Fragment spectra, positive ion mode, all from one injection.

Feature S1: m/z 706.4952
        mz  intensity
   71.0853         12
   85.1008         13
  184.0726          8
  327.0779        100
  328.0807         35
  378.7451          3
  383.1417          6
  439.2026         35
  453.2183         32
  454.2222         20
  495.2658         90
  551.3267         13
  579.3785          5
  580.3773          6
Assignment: Low-mass fragments fit 85.1008 C6H13+, 71.0853 C5H11+. RT 1376 s.

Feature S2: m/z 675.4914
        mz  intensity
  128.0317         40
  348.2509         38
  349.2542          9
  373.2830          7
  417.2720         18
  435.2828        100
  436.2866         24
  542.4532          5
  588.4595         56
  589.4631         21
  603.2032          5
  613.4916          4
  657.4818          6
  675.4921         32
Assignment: [M+Na]+ of C37H68N2O7; a weak lead is CC(C)CCCCCCCC=CCCC(=O)OC(CCCCCCCCCCCC(C)C)CC(=O)NCC(=O)NC(CO)C(=O)O or something close to it. Likely class: Carboxylic acids and derivatives. (p = 0.52). RT 1380 s.
Peak assignments: m/z 128.0317 C3H7NNaO3+ | m/z 348.2509 C19H35NNaO3+ | m/z 373.2830 C21H38N2NaO2+ | m/z 417.2720 C22H38N2NaO4+ | m/z 435.2828 C22H40N2NaO5+ | m/z 542.4532 C33H61NNaO3+ | m/z 613.4916 C36H66N2NaO4+ | m/z 657.4818 C37H66N2NaO6+ | m/z 675.4921 C37H68N2NaO7+ (precursor)
Chance of each structure for C37H68N2O7 [M+Na]+: CC(C)CCCCCCCC=CCCC(=O)OC(CCCCCCCCCCCC(C)C)CC(=O)NCC(=O)NC(CO)C(=O)O, p=0.41 | CCCCCC=CCCCCCCCC(=O)OC(CCCCCCCC)CCCCCCCC(=O)NCC(=O)NC(CO)C(=O)O, p=0.10 | CCCCCC=CCCCCCCCC(=O)OC(CCCCCCC)CCCCCCCCC(=O)NCC(=O)NC(CO)C(=O)O (in silico), p=0.04 | none of these, p=0.45

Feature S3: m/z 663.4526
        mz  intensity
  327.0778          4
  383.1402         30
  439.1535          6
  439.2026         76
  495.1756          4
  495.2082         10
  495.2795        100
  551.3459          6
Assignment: Ion formula C42H64O4P+; adduct and structure open. (p = 0.98). RT 1381 s.
Peak assignments: m/z 327.0778 C18H16O4P+ | m/z 383.1402 C22H24O4P+ | m/z 439.2026 C26H32O4P+
Chance of each structure for C42H63O4P [M+H]+: Tris(2,4-di-tert-butylphenyl)phosphate, CC(C)(C)c1ccc(OP(=O)(Oc2ccc(C(C)(C)C)cc2C(C)(C)C)Oc2ccc(C(C)(C)C)cc2C(C)(C)C)c(C(C)(C)C)c1, p=0.16 | tris[4-(2-methylheptan-2-yl)phenyl] phosphate, CCCCCC(C)(C)c1ccc(OP(=O)(Oc2ccc(C(C)(C)CCCCC)cc2)Oc2ccc(C(C)(C)CCCCC)cc2)cc1, p=0.07 | none of these, p=0.77

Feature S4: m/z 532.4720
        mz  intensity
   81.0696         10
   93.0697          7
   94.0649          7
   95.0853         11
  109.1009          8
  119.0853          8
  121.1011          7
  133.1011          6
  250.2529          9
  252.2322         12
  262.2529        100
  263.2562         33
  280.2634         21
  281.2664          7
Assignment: Tentatively the lipid Cer 34:4;O2 (C34H61NO3, [M+H]+). (p = 0.56). RT 1382 s.
Peak assignments: m/z 81.0696 C6H9+ | m/z 93.0697 C7H9+ | m/z 94.0649 C6H8N+ | m/z 95.0853 C7H11+ | m/z 109.1009 C8H13+ | m/z 119.0853 C9H11+ | m/z 121.1011 C9H13+ | m/z 133.1011 C10H13+ | m/z 250.2529 C17H32N+ | m/z 252.2322 C16H30NO+ | m/z 262.2529 C18H32N+ | m/z 280.2634 C18H34NO+

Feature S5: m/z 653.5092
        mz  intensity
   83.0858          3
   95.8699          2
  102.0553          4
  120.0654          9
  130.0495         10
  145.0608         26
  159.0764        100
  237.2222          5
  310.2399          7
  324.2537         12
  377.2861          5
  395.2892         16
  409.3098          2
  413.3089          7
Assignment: Likely formula C37H68N2O7 ([M+H]+, ion C37H69N2O7+). Likely class: Carboxylic acids and derivatives. A better scan would help confirm this. (p = 0.87). RT 1386 s.
Peak assignments: m/z 102.0553 C4H8NO2+ | m/z 120.0654 C4H10NO3+ | m/z 130.0495 C5H8NO3+ | m/z 145.0608 C5H9N2O3+ | m/z 159.0764 C6H11N2O3+ | m/z 324.2537 C19H34NO3+ | m/z 395.2892 C22H39N2O4+
Chance of each structure for C37H68N2O7 [M+H]+: CC(C)CCCCCCCC=CCCC(=O)OC(CCCCCCCCCCCC(C)C)CC(=O)NCC(=O)NC(CO)C(=O)O, p=0.30 | CCCCCC=CCCCCCCCC(=O)OC(CCCCCCCC)CCCCCCCC(=O)NCC(=O)NC(CO)C(=O)O, p=0.08 | none of these, p=0.62

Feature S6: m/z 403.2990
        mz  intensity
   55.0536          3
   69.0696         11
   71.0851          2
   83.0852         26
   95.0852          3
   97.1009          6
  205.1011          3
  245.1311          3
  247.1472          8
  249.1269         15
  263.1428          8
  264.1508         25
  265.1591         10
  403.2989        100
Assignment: Formula candidates: C29H39O+ (score 0.81, explains 85%); C21H43N2O3S+ (score 0.14, explains 87%). Assuming C29H39O+: main product ions: 265.1591 C19H21O+, 263.1428 C19H19O+, 249.1269 C18H17O+, 247.1472 C19H19+, 205.1011 C16H13+, 97.1009 C7H13+, 95.0852 C7H11+, 83.0852 C6H11+, 71.0851 C5H11+, 69.0696 C5H9+, 55.0536 C4H7+. RT 1387 s.

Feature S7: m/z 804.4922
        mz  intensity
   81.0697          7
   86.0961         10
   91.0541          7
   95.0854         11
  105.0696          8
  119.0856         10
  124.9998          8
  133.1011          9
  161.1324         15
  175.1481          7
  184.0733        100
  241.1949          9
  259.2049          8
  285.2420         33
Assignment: Low-mass fragments fit 161.1324 C12H17+, 133.1011 C10H13+, 119.0856 C9H11+, 105.0696 C8H9+, 95.0854 C7H11+, 91.0541 C7H7+, 86.0961 C5H12N+, 81.0697 C6H9+. RT 1390 s.

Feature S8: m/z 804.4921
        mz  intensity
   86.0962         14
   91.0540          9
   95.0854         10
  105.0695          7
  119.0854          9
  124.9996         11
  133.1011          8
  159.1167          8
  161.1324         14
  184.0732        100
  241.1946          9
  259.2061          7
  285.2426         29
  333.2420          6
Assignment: Low-mass fragments fit 161.1324 C12H17+, 159.1167 C12H15+, 133.1011 C10H13+, 119.0854 C9H11+, 105.0695 C8H9+, 95.0854 C7H11+, 91.0540 C7H7+, 86.0962 C5H12N+. RT 1399 s.

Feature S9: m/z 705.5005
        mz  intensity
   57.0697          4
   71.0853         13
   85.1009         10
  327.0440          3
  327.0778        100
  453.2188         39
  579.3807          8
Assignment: Tentative composition C45H70O4P+. Likely class: Organic phosphoric acids and derivatives. (p = 0.67). RT 1405 s.
Peak assignments: m/z 71.0853 C5H11+ | m/z 85.1009 C6H13+ | m/z 327.0778 C18H16O4P+ | m/z 453.2188 C27H34O4P+
Chance of each structure for C45H69O4P [M+H]+: tris(2-nonylphenyl) phosphate, CCCCCCCCCc1ccccc1OP(=O)(Oc1ccccc1CCCCCCCCC)Oc1ccccc1CCCCCCCCC, p=0.09 | tris[2-(7-methyloctyl)phenyl] phosphate, CC(C)CCCCCCc1ccccc1OP(=O)(Oc1ccccc1CCCCCCC(C)C)Oc1ccccc1CCCCCCC(C)C, p=0.07 | tris(4-nonylphenyl) phosphate, CCCCCCCCCc1ccc(OP(=O)(Oc2ccc(CCCCCCCCC)cc2)Oc2ccc(CCCCCCCCC)cc2)cc1, p=0.07 | CCCCCCC(C)(C)c1ccc(OP(=O)(Oc2ccc(C(C)(C)CCCCCC)cc2)Oc2ccc(C(C)(C)CCCCCC)cc2)cc1 (in silico), p=0.04 | none of these, p=0.73

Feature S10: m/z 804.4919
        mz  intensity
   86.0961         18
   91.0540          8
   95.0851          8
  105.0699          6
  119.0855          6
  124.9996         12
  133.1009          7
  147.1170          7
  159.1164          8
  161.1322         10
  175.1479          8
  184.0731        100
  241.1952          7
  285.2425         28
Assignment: Low-mass fragments fit 161.1322 C12H17+, 159.1164 C12H15+, 147.1170 C11H15+, 133.1009 C10H13+, 119.0855 C9H11+, 105.0699 C8H9+, 95.0851 C7H11+, 91.0540 C7H7+, 86.0961 C5H12N+. RT 1409 s.

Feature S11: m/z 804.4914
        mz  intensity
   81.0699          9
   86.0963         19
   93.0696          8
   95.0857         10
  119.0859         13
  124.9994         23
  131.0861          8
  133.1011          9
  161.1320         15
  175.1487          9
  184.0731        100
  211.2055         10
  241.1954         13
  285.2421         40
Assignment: Low-mass fragments fit 161.1320 C12H17+, 133.1011 C10H13+, 119.0859 C9H11+, 95.0857 C7H11+, 93.0696 C7H9+, 86.0963 C5H12N+, 81.0699 C6H9+. RT 1410 s.

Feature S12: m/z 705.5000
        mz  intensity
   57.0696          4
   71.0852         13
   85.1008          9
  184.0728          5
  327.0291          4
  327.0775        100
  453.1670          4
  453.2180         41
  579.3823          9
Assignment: Tentative composition C45H70O4P+. Likely class: Organic phosphoric acids and derivatives. (p = 0.67). RT 1415 s.
Peak assignments: m/z 57.0696 C4H9+ | m/z 71.0852 C5H11+ | m/z 85.1008 C6H13+ | m/z 327.0775 C18H16O4P+ | m/z 453.2180 C27H34O4P+
Chance of each structure for C45H69O4P [M+H]+: tris(2-nonylphenyl) phosphate, CCCCCCCCCc1ccccc1OP(=O)(Oc1ccccc1CCCCCCCCC)Oc1ccccc1CCCCCCCCC, p=0.09 | tris[2-(7-methyloctyl)phenyl] phosphate, CC(C)CCCCCCc1ccccc1OP(=O)(Oc1ccccc1CCCCCCC(C)C)Oc1ccccc1CCCCCCC(C)C, p=0.07 | tris(4-nonylphenyl) phosphate, CCCCCCCCCc1ccc(OP(=O)(Oc2ccc(CCCCCCCCC)cc2)Oc2ccc(CCCCCCCCC)cc2)cc1, p=0.07 | CCCCCCC(C)(C)c1ccc(OP(=O)(Oc2ccc(C(C)(C)CCCCCC)cc2)Oc2ccc(C(C)(C)CCCCCC)cc2)cc1 (in silico), p=0.04 | none of these, p=0.73

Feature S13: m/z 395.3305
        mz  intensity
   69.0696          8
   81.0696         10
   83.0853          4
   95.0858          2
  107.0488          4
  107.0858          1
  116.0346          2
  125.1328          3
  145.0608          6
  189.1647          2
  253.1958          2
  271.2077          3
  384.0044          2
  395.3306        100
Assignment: Tentative composition C28H43O+. (p = 0.61). RT 1425 s.
Peak assignments: m/z 69.0696 C5H9+ | m/z 81.0696 C6H9+ | m/z 83.0853 C6H11+ | m/z 95.0858 C7H11+ | m/z 107.0488 C7H7O+ | m/z 107.0858 C8H11+ | m/z 125.1328 C9H17+ | m/z 253.1958 C19H25+ | m/z 395.3306 C28H43O+ (precursor)
Chance of each structure for C28H42O [M+H]+: CC(C)C(C)C=CC(C)C1CCC2C3C(=O)C=C4C=CCCC4(C)C3CCC12C (in silico), p=0.09 | CC(C)C(C)C=CC(C)C1CCC2C3C=CC4=CC(=O)CCC4(C)C3CCC12C, p=0.08 | CC(C)C(C)C=CC(C)C1CCC2C3=CC(=O)C4CC=CCC4(C)C3CCC21C, p=0.03 | none of these, p=0.80

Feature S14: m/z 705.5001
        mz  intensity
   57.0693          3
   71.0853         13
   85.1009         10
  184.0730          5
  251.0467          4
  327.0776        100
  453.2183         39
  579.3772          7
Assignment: Tentative composition C45H70O4P+. Likely class: Organic phosphoric acids and derivatives. (p = 0.67). RT 1432 s.
Peak assignments: m/z 71.0853 C5H11+ | m/z 85.1009 C6H13+ | m/z 327.0776 C18H16O4P+ | m/z 453.2183 C27H34O4P+
Chance of each structure for C45H69O4P [M+H]+: tris(2-nonylphenyl) phosphate, CCCCCCCCCc1ccccc1OP(=O)(Oc1ccccc1CCCCCCCCC)Oc1ccccc1CCCCCCCCC, p=0.09 | tris[2-(7-methyloctyl)phenyl] phosphate, CC(C)CCCCCCc1ccccc1OP(=O)(Oc1ccccc1CCCCCCC(C)C)Oc1ccccc1CCCCCCC(C)C, p=0.07 | tris(4-nonylphenyl) phosphate, CCCCCCCCCc1ccc(OP(=O)(Oc2ccc(CCCCCCCCC)cc2)Oc2ccc(CCCCCCCCC)cc2)cc1, p=0.07 | CCCCCCC(C)(C)c1ccc(OP(=O)(Oc2ccc(C(C)(C)CCCCCC)cc2)Oc2ccc(C(C)(C)CCCCCC)cc2)cc1 (in silico), p=0.04 | none of these, p=0.73

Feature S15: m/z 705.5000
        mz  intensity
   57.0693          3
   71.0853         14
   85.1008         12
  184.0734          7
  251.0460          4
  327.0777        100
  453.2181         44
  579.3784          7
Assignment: Tentative composition C45H70O4P+. Likely class: Organic phosphoric acids and derivatives. (p = 0.67). RT 1433 s.
Peak assignments: m/z 71.0853 C5H11+ | m/z 85.1008 C6H13+ | m/z 251.0460 C12H12O4P+ | m/z 327.0777 C18H16O4P+ | m/z 453.2181 C27H34O4P+
Chance of each structure for C45H69O4P [M+H]+: tris(2-nonylphenyl) phosphate, CCCCCCCCCc1ccccc1OP(=O)(Oc1ccccc1CCCCCCCCC)Oc1ccccc1CCCCCCCCC, p=0.09 | tris[2-(7-methyloctyl)phenyl] phosphate, CC(C)CCCCCCc1ccccc1OP(=O)(Oc1ccccc1CCCCCCC(C)C)Oc1ccccc1CCCCCCC(C)C, p=0.07 | tris(4-nonylphenyl) phosphate, CCCCCCCCCc1ccc(OP(=O)(Oc2ccc(CCCCCCCCC)cc2)Oc2ccc(CCCCCCCCC)cc2)cc1, p=0.07 | CCCCCCC(C)(C)c1ccc(OP(=O)(Oc2ccc(C(C)(C)CCCCCC)cc2)Oc2ccc(C(C)(C)CCCCCC)cc2)cc1 (in silico), p=0.04 | none of these, p=0.73

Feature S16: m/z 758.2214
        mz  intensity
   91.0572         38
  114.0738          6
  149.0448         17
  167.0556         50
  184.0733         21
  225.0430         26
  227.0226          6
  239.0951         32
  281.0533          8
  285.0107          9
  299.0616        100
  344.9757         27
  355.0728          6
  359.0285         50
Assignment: Likely siloxane background ion. (p = 0.95). RT 1437 s.

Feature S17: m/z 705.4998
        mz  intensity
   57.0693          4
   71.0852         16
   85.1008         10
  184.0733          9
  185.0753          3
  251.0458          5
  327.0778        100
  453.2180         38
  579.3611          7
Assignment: Tentative composition C45H70O4P+. Likely class: Organic phosphoric acids and derivatives. (p = 0.67). RT 1445 s.
Peak assignments: m/z 57.0693 C4H9+ | m/z 71.0852 C5H11+ | m/z 85.1008 C6H13+ | m/z 251.0458 C12H12O4P+ | m/z 327.0778 C18H16O4P+ | m/z 453.2180 C27H34O4P+ | m/z 579.3611 C36H52O4P+
Chance of each structure for C45H69O4P [M+H]+: tris(2-nonylphenyl) phosphate, CCCCCCCCCc1ccccc1OP(=O)(Oc1ccccc1CCCCCCCCC)Oc1ccccc1CCCCCCCCC, p=0.09 | tris[2-(7-methyloctyl)phenyl] phosphate, CC(C)CCCCCCc1ccccc1OP(=O)(Oc1ccccc1CCCCCCC(C)C)Oc1ccccc1CCCCCCC(C)C, p=0.07 | tris(4-nonylphenyl) phosphate, CCCCCCCCCc1ccc(OP(=O)(Oc2ccc(CCCCCCCCC)cc2)Oc2ccc(CCCCCCCCC)cc2)cc1, p=0.07 | CCCCCCC(C)(C)c1ccc(OP(=O)(Oc2ccc(C(C)(C)CCCCCC)cc2)Oc2ccc(C(C)(C)CCCCCC)cc2)cc1 (in silico), p=0.04 | none of these, p=0.73

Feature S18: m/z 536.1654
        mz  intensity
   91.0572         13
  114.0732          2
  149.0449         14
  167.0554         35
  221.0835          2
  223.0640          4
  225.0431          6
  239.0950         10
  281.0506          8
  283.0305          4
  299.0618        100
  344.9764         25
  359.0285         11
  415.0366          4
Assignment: Likely siloxane background ion. (p = 0.95). RT 1447 s.

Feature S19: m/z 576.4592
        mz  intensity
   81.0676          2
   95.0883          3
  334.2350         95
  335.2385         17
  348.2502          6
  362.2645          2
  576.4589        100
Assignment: [M+Na]+ of C33H63NO5; probably NAGly 15:0/16:0, CCCCCCCCCCCCCCC(=O)OC(CCCCCCCC)CCCCCCC(=O)NCC(=O)O or a near isomer. Likely class: Carboxylic acids and derivatives. (p = 0.89). RT 1450 s.
Peak assignments: m/z 334.2350 C18H33NNaO3+ | m/z 348.2502 C19H35NNaO3+ | m/z 576.4589 C33H63NNaO5+ (precursor)
Chance of each structure for C33H63NO5 [M+Na]+: Topostin B-553, CCCCCCCCCCCCCC(CC(=O)NCC(=O)O)OC(=O)CCCCCCCCCCCC(C)C, p=0.29 | NAGly 15:0/16:0, CCCCCCCCCCCCCCC(=O)OC(CCCCCCCC)CCCCCCC(=O)NCC(=O)O, p=0.26 | CC(C)CCCCCCCCCCCC(=O)OC(CCCCCCCCCCC(C)C)CC(=O)NCC(=O)O, p=0.08 | CC(C)CCCCCCCCCCCC(CC(=O)NCC(=O)O)OC(=O)CCCCCCCCCCC(C)C, p=0.05 | none of these, p=0.32

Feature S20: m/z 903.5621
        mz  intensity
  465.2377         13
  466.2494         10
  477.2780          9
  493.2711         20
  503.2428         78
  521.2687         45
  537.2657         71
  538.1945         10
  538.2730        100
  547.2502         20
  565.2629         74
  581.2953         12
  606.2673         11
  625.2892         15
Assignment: Tentative composition C55H75N4O7+. (p = 0.51). RT 1466 s.
Peak assignments: m/z 465.2377 C27H33N2O5+ | m/z 466.2494 C30H32N3O2+ | m/z 477.2780 C34H37O2+ | m/z 493.2711 C32H35N3O2+• | m/z 521.2687 C35H37O4+ | m/z 537.2657 C38H35NO2+• | m/z 538.2730 C38H36NO2+ | m/z 565.2629 C30H37N4O7+ | m/z 581.2953 C31H41N4O7+ | m/z 625.2892 C37H41N2O7+
Chance of each structure for C55H74N4O7 [M+H]+: C=Cc1c(C)c2cc3nc(c4c5nc(cc6[nH]c(cc1[nH]2)c(C)c6CC)C(C)=C5C(=O)OC4(O)C(=O)OC)C(CCC(=O)OCC=C(C)CCCC(C)CCCC(C)CCCC(C)C)C3C, p=0.11 | none of these, p=0.89

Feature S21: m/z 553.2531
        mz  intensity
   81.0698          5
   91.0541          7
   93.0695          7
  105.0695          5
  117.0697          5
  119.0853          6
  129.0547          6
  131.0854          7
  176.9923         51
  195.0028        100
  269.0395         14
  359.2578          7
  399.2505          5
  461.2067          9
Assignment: Probably LPG 20:5, C26H43O9P, as [M+Na]+. (p = 0.83). RT 1487 s.
Peak assignments: m/z 81.0698 C6H9+ | m/z 91.0541 C7H7+ | m/z 93.0695 C7H9+ | m/z 105.0695 C8H9+ | m/z 117.0697 C9H9+ | m/z 119.0853 C9H11+ | m/z 129.0547 C6H9O3+ | m/z 131.0854 C10H11+ | m/z 176.9923 C3H7NaO5P+ | m/z 195.0028 C3H9NaO6P+ | m/z 269.0395 C6H15NaO8P+ | m/z 359.2578 C23H35O3+

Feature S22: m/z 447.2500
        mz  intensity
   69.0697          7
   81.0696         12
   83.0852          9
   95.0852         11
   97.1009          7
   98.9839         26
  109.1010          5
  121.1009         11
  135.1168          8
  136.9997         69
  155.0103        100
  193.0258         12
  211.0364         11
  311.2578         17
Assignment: Low-mass fragments fit 135.1168 C10H15+, 121.1009 C9H13+, 109.1010 C8H13+, 97.1009 C7H13+, 95.0852 C7H11+, 83.0852 C6H11+, 81.0696 C6H9+, 69.0697 C5H9+. Formula candidates: C22H40O7P+ (score 0.40, explains 100%). RT 1495 s.

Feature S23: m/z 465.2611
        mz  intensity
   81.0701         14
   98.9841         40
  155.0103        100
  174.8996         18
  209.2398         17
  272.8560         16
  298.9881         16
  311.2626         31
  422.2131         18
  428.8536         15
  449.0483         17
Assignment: Tentatively the lipid LPG 16:1 (C22H43O9P, [M+H-H2O]+). (p = 0.57). RT 1495 s.
Peak assignments: m/z 81.0701 C6H9+ | m/z 98.9841 H4O4P+ | m/z 155.0103 C3H8O5P+

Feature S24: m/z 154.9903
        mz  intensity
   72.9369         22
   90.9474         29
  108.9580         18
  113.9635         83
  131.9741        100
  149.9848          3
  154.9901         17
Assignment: Likely inorganic or metal-containing ion. (p = 0.80). RT 1500 s.

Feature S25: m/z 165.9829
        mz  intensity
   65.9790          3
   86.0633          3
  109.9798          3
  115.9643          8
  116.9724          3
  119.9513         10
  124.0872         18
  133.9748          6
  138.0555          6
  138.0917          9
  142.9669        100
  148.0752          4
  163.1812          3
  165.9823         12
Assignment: Likely inorganic or metal-containing ion. (p = 0.80). RT 1503 s.

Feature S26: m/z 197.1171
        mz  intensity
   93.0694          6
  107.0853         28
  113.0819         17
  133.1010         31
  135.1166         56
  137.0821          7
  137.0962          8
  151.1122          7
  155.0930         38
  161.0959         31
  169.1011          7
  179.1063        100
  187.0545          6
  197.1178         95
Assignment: Tentatively Loliolide, CC1(C)CC(O)CC2(C)OC(=O)C=C12 (C11H16O3, [M+H]+). (p = 0.60). RT 1506 s.
Peak assignments: m/z 93.0694 C7H9+ | m/z 107.0853 C8H11+ | m/z 133.1010 C10H13+ | m/z 135.1166 C10H15+ | m/z 137.0962 C9H13O+ | m/z 151.1122 C10H15O+ | m/z 161.0959 C11H13O+ | m/z 179.1063 C11H15O2+ | m/z 197.1178 C11H17O3+ (precursor)
Chance of each structure for C11H16O3 [M+H]+: Loliolide, CC1(C)CC(O)CC2(C)OC(=O)C=C12, p=0.60 | none of these, p=0.40

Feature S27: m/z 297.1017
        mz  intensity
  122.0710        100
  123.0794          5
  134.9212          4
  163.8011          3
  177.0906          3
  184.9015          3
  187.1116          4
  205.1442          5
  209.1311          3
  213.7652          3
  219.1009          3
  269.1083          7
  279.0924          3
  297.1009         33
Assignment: Tentative composition C12H17N4O3S+. A better scan would help confirm this. (p = 0.75). RT 1510 s.
Peak assignments: m/z 122.0710 C6H8N3+ | m/z 123.0794 C8H11O+ | m/z 205.1442 C11H17N4+ | m/z 297.1009 C12H17N4O3S+ (precursor)

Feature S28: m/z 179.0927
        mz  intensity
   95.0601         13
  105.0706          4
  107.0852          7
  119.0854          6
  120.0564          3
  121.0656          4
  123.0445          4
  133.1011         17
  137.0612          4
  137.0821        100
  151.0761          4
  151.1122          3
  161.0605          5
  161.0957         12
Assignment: Tentative composition C8H11N4O+. (p = 0.82). RT 1516 s.
Peak assignments: m/z 95.0601 C5H7N2+ | m/z 137.0821 C6H9N4+

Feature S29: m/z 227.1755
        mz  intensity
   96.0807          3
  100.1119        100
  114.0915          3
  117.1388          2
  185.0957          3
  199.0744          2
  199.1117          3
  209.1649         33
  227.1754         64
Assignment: Likely formula C12H22N2O2 ([M+H]+, ion C12H23N2O2+). (p = 0.82). RT 1522 s.
Peak assignments: m/z 100.1119 C6H14N+ | m/z 209.1649 C12H21N2O+ | m/z 227.1754 C12H23N2O2+ (precursor)
Chance of each structure for C12H22N2O2 [M+H]+: 1,8-diazacyclotetradecane-2,7-dione, O=C1CCCCC(=O)NCCCCCCN1, p=0.37 | none of these, p=0.63

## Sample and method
Source given for the study: environmental samples
MS platform: Q Exactive
Preparation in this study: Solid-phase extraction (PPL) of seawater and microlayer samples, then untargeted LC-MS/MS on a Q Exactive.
Extract: solid-phase extraction (PPL)
Material: total organic matter
Setting: seaspray mesocosm
Study: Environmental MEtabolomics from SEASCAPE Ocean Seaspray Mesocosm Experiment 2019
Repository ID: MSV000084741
